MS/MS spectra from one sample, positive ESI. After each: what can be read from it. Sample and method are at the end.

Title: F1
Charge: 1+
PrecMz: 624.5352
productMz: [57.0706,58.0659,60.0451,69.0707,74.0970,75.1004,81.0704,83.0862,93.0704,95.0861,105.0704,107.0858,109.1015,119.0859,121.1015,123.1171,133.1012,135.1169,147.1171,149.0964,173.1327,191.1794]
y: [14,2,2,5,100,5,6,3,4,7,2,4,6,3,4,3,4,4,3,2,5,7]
By mass alone: 109.1015 C8H13+, 95.0861 C7H11+, 81.0704 C6H9+. RT 13.3 min.

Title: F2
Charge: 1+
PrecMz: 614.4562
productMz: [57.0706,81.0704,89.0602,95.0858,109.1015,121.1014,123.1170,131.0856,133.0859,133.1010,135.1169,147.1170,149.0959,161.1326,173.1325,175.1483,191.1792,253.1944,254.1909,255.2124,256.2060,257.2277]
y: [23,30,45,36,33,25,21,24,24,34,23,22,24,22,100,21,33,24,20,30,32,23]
By mass alone: 149.0959 C10H13O+, 109.1015 C8H13+, 95.0858 C7H11+, 89.0602 C4H9O2+. RT 13.1 min.

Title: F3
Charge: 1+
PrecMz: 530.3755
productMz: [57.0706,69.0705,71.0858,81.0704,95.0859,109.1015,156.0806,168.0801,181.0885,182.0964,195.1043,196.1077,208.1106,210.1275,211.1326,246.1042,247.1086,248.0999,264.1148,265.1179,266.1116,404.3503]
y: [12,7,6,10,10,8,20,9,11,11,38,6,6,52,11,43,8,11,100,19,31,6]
By mass alone: 156.0806 C11H10N+, 109.1015 C8H13+, 95.0859 C7H11+, 81.0704 C6H9+, 71.0858 C5H11+. RT 13.0 min.

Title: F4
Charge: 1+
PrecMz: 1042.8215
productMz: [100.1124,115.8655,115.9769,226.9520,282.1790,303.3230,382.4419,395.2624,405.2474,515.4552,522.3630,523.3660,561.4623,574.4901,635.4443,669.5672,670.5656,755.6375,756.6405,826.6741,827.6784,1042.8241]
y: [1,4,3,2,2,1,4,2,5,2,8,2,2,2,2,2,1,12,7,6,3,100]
By mass alone: 100.1124 C6H14N+. RT 13.1 min.

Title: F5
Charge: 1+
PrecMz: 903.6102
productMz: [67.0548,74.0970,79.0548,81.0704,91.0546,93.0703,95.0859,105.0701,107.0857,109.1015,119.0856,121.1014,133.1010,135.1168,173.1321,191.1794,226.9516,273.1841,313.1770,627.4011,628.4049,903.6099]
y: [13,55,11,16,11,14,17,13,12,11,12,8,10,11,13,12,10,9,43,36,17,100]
By mass alone: 119.0856 C9H11+, 109.1015 C8H13+, 107.0857 C8H11+, 105.0701 C8H9+, 95.0859 C7H11+, 93.0703 C7H9+, 91.0546 C7H7+, 81.0704 C6H9+, 74.0970 C4H12N+, 67.0548 C5H7+. RT 13.2 min.

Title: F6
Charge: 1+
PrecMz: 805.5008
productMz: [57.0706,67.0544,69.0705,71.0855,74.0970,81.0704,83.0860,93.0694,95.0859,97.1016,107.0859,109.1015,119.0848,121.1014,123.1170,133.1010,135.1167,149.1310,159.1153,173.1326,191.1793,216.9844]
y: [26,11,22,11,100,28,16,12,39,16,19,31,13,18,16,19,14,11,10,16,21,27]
By mass alone: 109.1015 C8H13+, 107.0859 C8H11+, 97.1016 C7H13+, 95.0859 C7H11+, 83.0860 C6H11+, 81.0704 C6H9+, 71.0855 C5H11+, 67.0544 C5H7+. RT 13.1 min.

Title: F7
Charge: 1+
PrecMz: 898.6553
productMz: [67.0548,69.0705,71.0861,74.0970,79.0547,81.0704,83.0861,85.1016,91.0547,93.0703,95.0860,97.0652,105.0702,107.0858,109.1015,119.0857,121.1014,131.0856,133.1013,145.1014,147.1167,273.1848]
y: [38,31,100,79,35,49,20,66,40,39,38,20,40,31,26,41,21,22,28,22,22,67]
By mass alone: 119.0857 C9H11+, 109.1015 C8H13+, 107.0858 C8H11+, 105.0702 C8H9+, 97.0652 C6H9O+, 95.0860 C7H11+, 93.0703 C7H9+, 91.0547 C7H7+, 85.1016 C6H13+, 81.0704 C6H9+, 79.0547 C6H7+. RT 13.3 min.

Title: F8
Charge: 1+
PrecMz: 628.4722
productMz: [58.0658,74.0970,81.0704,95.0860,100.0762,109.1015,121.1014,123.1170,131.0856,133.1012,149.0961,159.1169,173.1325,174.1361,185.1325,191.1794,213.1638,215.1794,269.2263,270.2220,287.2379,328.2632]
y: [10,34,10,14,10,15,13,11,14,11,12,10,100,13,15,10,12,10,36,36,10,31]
Ion formula probably C42H62NO3+. Another ion of the same compound would help confirm this. Estimated probability 0.75. RT 13.0 min.
Fragment ions: m/z 328.2632 C22H34NO+; m/z 287.2379 C20H31O+; m/z 270.2220 C19H28N+; m/z 269.2263 C20H29+; m/z 215.1794 C16H23+; m/z 213.1638 C16H21+; m/z 191.1794 C14H23+; m/z 149.0961 C10H13O+; m/z 109.1015 C8H13+; m/z 100.0762 C5H10NO+; m/z 95.0860 C7H11+; m/z 81.0704 C6H9+; m/z 74.0970 C4H12N+; m/z 58.0658 C3H8N+

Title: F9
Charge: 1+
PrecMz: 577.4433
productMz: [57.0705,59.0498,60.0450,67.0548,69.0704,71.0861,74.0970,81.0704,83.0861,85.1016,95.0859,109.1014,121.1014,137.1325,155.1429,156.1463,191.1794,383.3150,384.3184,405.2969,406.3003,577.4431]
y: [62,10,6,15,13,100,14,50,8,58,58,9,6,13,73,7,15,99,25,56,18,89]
Ion formula probably C33H62NaO6+. RT 13.2 min.
Fragment ions: m/z 577.4431 precursor; m/z 405.2969 C23H42NaO4+; m/z 383.3150 C23H43O4+; m/z 191.1794 C14H23+; m/z 155.1429 C10H19O+; m/z 137.1325 C10H17+; m/z 109.1014 C8H13+; m/z 95.0859 C7H11+; m/z 85.1016 C6H13+; m/z 83.0861 C6H11+; m/z 81.0704 C6H9+; m/z 71.0861 C5H11+; m/z 69.0704 C5H9+; m/z 67.0548 C5H7+; m/z 59.0498 C3H7O+; m/z 57.0705 C4H9+

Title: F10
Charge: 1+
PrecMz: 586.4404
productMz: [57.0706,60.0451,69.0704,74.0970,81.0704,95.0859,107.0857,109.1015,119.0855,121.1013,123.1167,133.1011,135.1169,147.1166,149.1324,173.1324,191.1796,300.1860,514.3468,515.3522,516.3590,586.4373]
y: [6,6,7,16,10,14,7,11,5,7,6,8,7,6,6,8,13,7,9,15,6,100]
By mass alone: 119.0855 C9H11+, 109.1015 C8H13+, 107.0857 C8H11+, 95.0859 C7H11+, 81.0704 C6H9+, 74.0970 C4H12N+, 69.0704 C5H9+. RT 13.2 min.

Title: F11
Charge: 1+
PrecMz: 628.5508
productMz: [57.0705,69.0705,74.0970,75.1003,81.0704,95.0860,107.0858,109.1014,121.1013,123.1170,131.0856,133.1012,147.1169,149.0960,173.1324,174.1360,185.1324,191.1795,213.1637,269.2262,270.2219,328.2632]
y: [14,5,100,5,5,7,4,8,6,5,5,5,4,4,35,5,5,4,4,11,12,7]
By mass alone: 109.1014 C8H13+, 95.0860 C7H11+, 81.0704 C6H9+. RT 13.2 min.

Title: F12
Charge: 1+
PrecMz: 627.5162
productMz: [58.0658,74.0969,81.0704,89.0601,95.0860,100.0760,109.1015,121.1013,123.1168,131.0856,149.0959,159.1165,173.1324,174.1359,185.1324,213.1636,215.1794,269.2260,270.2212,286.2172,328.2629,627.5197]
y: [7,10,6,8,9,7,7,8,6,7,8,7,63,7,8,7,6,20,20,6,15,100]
By mass alone: 149.0959 C10H13O+, 109.1015 C8H13+, 100.0760 C5H10NO+, 95.0860 C7H11+, 89.0601 C4H9O2+, 81.0704 C6H9+, 74.0969 C4H12N+. RT 13.1 min.

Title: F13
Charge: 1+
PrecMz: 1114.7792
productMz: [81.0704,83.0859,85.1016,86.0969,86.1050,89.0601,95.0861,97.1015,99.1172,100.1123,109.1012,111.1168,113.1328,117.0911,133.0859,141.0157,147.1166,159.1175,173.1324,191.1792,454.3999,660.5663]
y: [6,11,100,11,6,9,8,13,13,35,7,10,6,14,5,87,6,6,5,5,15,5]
By mass alone: 117.0911 C6H13O2+, 113.1328 C8H17+, 111.1168 C8H15+, 109.1012 C8H13+, 100.1123 C6H14N+, 99.1172 C7H15+, 97.1015 C7H13+, 95.0861 C7H11+, 89.0601 C4H9O2+, 86.0969 C5H12N+, 85.1016 C6H13+, 83.0859 C6H11+, 81.0704 C6H9+. RT 13.1 min.

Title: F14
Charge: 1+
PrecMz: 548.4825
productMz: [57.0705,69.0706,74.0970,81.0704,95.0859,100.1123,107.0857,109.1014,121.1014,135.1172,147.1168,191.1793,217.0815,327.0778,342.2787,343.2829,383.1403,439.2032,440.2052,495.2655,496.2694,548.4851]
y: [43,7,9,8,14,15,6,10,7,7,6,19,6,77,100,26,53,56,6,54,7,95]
By mass alone: 109.1014 C8H13+, 107.0857 C8H11+, 100.1123 C6H14N+, 95.0859 C7H11+, 81.0704 C6H9+. RT 13.0 min.

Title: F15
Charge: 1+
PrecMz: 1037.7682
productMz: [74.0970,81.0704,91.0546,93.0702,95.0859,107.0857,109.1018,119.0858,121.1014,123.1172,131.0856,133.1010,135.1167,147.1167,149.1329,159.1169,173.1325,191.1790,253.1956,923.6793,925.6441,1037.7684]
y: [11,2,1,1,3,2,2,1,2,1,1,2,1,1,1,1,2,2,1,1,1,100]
By mass alone: 119.0858 C9H11+, 107.0857 C8H11+, 95.0859 C7H11+, 93.0702 C7H9+, 91.0546 C7H7+, 81.0704 C6H9+. RT 13.2 min.

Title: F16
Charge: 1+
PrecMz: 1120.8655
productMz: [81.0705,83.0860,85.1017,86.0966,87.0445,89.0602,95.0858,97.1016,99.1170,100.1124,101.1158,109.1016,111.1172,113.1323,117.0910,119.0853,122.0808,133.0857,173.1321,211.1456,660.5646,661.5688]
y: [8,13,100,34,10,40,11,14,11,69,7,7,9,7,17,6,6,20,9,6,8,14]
By mass alone: 122.0808 C4H12NO3+, 119.0853 C9H11+, 117.0910 C6H13O2+, 113.1323 C8H17+, 111.1172 C8H15+, 109.1016 C8H13+, 100.1124 C6H14N+, 99.1170 C7H15+, 97.1016 C7H13+, 95.0858 C7H11+, 89.0602 C4H9O2+, 87.0445 C4H7O2+, 86.0966 C5H12N+, 85.1017 C6H13+, 83.0860 C6H11+. RT 13.2 min.

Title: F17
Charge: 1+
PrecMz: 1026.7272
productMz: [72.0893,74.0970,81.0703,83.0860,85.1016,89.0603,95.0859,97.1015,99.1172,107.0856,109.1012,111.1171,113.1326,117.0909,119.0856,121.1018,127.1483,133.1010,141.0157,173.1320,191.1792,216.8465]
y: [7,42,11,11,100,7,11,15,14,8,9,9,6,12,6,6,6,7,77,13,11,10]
By mass alone: 127.1483 C9H19+, 119.0856 C9H11+, 117.0909 C6H13O2+, 113.1326 C8H17+, 111.1171 C8H15+, 109.1012 C8H13+, 107.0856 C8H11+, 99.1172 C7H15+, 97.1015 C7H13+, 95.0859 C7H11+, 85.1016 C6H13+, 83.0860 C6H11+, 81.0703 C6H9+, 74.0970 C4H12N+. RT 13.2 min.

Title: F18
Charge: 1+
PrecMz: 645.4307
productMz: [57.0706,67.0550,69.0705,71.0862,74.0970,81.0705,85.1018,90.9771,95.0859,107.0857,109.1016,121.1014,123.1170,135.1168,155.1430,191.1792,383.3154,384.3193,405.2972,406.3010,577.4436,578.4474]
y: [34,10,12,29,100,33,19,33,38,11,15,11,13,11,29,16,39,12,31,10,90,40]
By mass alone: 155.1430 C10H19O+, 109.1016 C8H13+, 107.0857 C8H11+, 95.0859 C7H11+. RT 13.2 min.

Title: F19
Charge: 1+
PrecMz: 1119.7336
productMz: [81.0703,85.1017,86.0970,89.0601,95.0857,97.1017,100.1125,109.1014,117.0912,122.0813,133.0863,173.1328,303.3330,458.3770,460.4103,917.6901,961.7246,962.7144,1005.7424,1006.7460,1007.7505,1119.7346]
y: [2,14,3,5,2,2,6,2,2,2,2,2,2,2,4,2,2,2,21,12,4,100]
By mass alone: 122.0813 C4H12NO3+, 117.0912 C6H13O2+, 109.1014 C8H13+, 100.1125 C6H14N+, 97.1017 C7H13+, 95.0857 C7H11+, 89.0601 C4H9O2+, 86.0970 C5H12N+, 85.1017 C6H13+, 81.0703 C6H9+. RT 13.1 min.

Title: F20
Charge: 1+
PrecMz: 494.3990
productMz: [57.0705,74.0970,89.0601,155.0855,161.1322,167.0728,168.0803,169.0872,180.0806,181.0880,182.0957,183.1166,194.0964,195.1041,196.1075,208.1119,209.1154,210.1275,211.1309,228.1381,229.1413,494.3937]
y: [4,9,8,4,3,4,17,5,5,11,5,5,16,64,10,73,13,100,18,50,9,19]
Tentative formulas, best first: C33H52NO2+ 0.77. Under C33H52NO2+: peaks explained: 228.1381 C15H18NO+, 210.1275 C15H16N+, 208.1119 C15H14N+, 194.0964 C14H12N+, 183.1166 C14H15+, 182.0957 C13H12N+, 180.0806 C13H10N+, 168.0803 C12H10N+, 74.0970 C4H12N+, 57.0705 C4H9+. RT 13.2 min.

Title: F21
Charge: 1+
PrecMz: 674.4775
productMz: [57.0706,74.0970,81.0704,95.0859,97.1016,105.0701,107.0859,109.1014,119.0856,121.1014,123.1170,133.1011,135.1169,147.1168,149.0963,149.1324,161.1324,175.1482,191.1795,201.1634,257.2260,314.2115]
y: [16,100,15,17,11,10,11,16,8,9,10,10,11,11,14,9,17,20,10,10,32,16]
By mass alone: 149.0963 C10H13O+, 119.0856 C9H11+, 109.1014 C8H13+, 107.0859 C8H11+, 105.0701 C8H9+, 97.1016 C7H13+, 95.0859 C7H11+, 81.0704 C6H9+. RT 13.2 min.

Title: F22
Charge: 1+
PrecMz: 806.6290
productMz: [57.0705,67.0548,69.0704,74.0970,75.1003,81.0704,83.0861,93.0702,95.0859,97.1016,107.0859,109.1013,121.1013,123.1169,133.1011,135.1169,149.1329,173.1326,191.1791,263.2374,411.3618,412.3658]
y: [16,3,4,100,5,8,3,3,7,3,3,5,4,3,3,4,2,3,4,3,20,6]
By mass alone: 109.1013 C8H13+, 95.0859 C7H11+, 81.0704 C6H9+. RT 13.2 min.

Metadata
Source given for the study: environmental samples
MS platform: Q Exactive HF
Preparation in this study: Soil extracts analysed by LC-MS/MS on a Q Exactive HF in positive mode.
Sample: method: positive mode LC-MS/MS, Q Exactive HF; setting: forest; material: forest soil
Dataset: Tuebingen Forest Soil Meta-Metabolome
